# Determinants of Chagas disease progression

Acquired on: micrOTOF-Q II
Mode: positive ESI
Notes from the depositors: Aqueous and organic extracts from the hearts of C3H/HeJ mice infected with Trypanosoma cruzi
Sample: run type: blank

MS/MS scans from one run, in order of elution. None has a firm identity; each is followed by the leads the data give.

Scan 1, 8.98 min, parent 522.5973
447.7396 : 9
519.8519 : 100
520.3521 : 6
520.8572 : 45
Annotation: Best ion formula, uncertain: C36H76N+. Some main peaks are unassigned, so the spectrum may be mixed.

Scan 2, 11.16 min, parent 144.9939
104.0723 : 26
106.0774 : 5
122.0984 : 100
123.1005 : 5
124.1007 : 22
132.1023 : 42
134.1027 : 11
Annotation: Formula: undetermined. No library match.

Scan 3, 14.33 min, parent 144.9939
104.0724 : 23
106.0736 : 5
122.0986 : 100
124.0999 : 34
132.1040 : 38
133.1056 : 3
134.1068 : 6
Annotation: Formula: undetermined. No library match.

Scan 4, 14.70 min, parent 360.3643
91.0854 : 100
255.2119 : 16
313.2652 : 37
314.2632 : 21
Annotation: Best ion formula, uncertain: C25H46N+.

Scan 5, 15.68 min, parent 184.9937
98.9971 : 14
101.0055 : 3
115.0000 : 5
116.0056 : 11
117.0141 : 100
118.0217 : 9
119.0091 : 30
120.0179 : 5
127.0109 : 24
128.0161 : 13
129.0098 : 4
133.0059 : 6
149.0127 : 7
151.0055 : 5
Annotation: Likely inorganic or metal-containing ion. A better scan would help confirm this.

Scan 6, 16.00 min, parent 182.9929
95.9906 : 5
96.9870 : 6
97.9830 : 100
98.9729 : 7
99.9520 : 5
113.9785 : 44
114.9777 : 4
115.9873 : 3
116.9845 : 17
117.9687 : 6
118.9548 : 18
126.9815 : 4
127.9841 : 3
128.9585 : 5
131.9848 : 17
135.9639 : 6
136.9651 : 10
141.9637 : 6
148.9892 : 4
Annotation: Likely inorganic or metal-containing ion.

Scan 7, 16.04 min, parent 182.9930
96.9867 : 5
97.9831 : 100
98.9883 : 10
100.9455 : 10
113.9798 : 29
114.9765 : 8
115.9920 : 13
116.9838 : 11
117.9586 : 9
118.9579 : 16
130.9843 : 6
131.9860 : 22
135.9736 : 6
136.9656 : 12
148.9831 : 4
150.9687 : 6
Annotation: Likely inorganic or metal-containing ion.

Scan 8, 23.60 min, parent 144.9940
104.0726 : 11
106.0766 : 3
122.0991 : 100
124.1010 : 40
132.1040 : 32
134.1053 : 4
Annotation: Formula: undetermined. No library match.

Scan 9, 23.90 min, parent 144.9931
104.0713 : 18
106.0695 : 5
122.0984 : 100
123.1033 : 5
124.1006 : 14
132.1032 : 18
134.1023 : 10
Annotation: Formula: undetermined. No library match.

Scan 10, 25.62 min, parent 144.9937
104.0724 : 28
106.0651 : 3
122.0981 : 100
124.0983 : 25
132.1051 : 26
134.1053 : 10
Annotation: Formula: undetermined. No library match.

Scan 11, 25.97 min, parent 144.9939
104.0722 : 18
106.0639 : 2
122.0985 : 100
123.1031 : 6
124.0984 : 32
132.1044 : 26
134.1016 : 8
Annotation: Formula: undetermined. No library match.

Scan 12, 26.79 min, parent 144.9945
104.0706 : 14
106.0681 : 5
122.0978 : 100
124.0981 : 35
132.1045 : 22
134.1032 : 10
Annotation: Formula: undetermined. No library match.

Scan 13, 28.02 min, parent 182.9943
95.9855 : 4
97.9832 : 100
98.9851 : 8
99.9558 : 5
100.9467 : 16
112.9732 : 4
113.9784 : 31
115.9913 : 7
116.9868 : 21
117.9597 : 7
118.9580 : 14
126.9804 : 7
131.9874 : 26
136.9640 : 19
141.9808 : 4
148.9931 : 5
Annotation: Likely inorganic or metal-containing ion.
